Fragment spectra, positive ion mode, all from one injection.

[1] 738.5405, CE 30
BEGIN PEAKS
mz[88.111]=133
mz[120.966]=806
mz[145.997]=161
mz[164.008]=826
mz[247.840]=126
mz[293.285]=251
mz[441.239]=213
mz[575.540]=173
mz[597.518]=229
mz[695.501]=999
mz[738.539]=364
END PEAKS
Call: Composition C40H78NNaO7P+; not identified further. Observed at 15.9 min.

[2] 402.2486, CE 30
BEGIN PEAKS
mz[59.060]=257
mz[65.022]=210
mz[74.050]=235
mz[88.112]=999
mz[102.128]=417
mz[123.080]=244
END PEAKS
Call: Tentative composition C20H36NO7+. This ion alone may not settle the call. The spectrum may be mixed. Observed at 15.9 min.
Peaks:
  123.080 C8H11O+
  102.128 C6H16N+
  88.112 C5H14N+

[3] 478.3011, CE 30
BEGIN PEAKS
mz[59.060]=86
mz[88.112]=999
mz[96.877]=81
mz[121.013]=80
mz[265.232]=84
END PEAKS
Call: Low-mass fragments fit 88.112 C5H14N+, 59.060 C2H7N2+. The spectrum may be mixed. Observed at 15.9 min.

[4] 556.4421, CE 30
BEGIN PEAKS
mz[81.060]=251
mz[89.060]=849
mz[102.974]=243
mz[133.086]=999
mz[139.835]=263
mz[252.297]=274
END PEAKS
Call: C28H62NO9+; most likely C28H58O9 as [M+NH4]+. No structure assigned. Observed at 15.9 min.
Peaks:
  133.086 C6H13O3+
  89.060 C4H9O2+
Ranked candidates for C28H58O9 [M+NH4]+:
  Octaethylene glycol monododecyl ether, CCCCCCCCCCCCOCCOCCOCCOCCOCCOCCOCCOCCO, p=0.46
  CCCCCCOCCOCCOCCOCCOCCOCCOCCOCCOCCCCCC, p=0.06
  CCCCCCCOCCOCCOCCOCCOCCOCCOCCOCCOCCCCC, p=0.05
  none of these, p=0.43

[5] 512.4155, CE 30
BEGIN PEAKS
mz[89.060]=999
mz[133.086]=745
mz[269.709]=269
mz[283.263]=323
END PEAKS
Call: C26H58NO8+; most likely C26H54O8 as [M+NH4]+. No structure assigned. Likely class: Organooxygen compounds. The spectrum may be mixed. Observed at 15.9 min.
Peaks:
  133.086 C6H13O3+
  89.060 C4H9O2+
Ranked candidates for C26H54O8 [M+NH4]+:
  Dodecylheptaglycol, CCCCCCCCCCCCOCCOCCOCCOCCOCCOCCOCCO, p=0.26
  CCCCCCOCCOCCOCCOCCOCCOCCOCCOCCCCCC, p=0.09
  CCCCCCCOCCOCCOCCOCCOCCOCCOCCOCCCCC, p=0.08
  none of these, p=0.57

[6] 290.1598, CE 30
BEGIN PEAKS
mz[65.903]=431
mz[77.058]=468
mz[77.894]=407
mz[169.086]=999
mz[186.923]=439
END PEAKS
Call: Tentative composition C13H24NO6+. A better scan would help confirm this. Much of the strong signal is not assigned to this ion. Observed at 15.9 min.

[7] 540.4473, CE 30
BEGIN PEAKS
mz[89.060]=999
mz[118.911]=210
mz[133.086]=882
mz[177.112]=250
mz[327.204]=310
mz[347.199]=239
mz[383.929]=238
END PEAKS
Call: [M+NH4]+ of C28H58O8; a weak lead is CCCCCCCCCCCCCCOCCOCCOCCOCCOCCOCCOCCO or something close to it. Likely class: Organooxygen compounds. Observed at 15.9 min.
Ranked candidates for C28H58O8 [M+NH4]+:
  CCCCCCCCCCCCCCOCCOCCOCCOCCOCCOCCOCCO, p=0.58
  none of these, p=0.42

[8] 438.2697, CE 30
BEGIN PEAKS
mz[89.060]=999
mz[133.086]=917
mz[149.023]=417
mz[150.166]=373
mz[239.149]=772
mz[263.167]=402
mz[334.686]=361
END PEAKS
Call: Tentative composition C20H40NO9+. This ion alone may not settle the call. The spectrum may be mixed. Observed at 15.9 min.
Peaks:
  239.149 C10H23O6+
  149.023 C8H5O3+
  133.086 C6H13O3+
  89.060 C4H9O2+

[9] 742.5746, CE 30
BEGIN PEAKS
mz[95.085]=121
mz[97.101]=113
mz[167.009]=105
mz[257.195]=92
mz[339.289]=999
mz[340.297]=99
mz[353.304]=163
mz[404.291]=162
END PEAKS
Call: C42H81NO7P+; most likely C42H80NO7P as [M+H]+. No structure assigned. Likely class: Glycerophospholipids. Observed at 15.9 min.
Peaks:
  404.291 C21H43NO4P+
  353.304 C22H41O3+
  339.289 C21H39O3+
  167.009 C4H8O5P+
  97.101 C7H13+
  95.085 C7H11+

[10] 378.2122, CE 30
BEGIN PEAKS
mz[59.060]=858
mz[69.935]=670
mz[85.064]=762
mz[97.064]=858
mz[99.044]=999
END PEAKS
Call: C17H32NO8+; most likely C17H28O8 as [M+NH4]+. No structure assigned. A better scan would help confirm this. Observed at 15.9 min.
Peaks:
  99.044 C5H7O2+
  97.064 C6H9O+
  85.064 C5H9O+
Ranked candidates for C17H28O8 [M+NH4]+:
  C(OCC(COCC1CO1)(COCC1CO1)COCC1CO1)C1CO1, p=0.34
  CCC(=O)OCC(COC(=O)CC)(COC(=O)CC)COC(=O)CC, p=0.05
  none of these, p=0.61

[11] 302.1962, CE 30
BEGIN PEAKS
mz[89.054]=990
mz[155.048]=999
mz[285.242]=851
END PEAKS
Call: Composition C15H28NO5+; not identified further. A better scan would help confirm this. Observed at 15.9 min.

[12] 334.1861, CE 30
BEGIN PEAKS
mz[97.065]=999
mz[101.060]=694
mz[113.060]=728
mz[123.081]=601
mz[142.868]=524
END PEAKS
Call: Composition C15H28NO7+; not identified further. A better scan would help confirm this. Observed at 15.9 min.
Peaks:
  113.060 C6H9O2+
  101.060 C5H9O2+
  97.065 C6H9O+

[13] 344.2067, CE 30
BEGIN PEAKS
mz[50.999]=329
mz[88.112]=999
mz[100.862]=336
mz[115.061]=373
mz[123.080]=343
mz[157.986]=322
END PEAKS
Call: Tentative composition C17H30NO6+. This ion alone may not settle the call. The spectrum may be mixed. Observed at 15.9 min.

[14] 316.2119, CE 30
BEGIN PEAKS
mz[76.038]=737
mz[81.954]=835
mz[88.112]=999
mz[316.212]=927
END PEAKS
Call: Tentative composition C16H30NO5+. A better scan would help confirm this. The spectrum may be mixed. Observed at 15.9 min.

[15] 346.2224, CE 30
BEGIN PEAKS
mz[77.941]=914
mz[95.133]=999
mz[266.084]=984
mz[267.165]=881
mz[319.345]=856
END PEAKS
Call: Tentative composition C17H32NO6+. A better scan would help confirm this. Much of the strong signal is not assigned to this ion. Observed at 15.9 min.

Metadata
Sample origin: Caenorhabditis elegans
Mass spectrometer: Thermo Orbitrap ID-X Tribrid
Study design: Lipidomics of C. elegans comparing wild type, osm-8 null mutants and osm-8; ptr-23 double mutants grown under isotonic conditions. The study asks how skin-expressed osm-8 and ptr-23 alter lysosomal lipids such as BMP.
Run details: method: positive mode lipidomics, C18; time: day 1 adult; medium: NGM plates with OP50, 51 mM NaCl; genotype: osm-8(dr170) mutant; material: whole worms (day 1 adults)
Data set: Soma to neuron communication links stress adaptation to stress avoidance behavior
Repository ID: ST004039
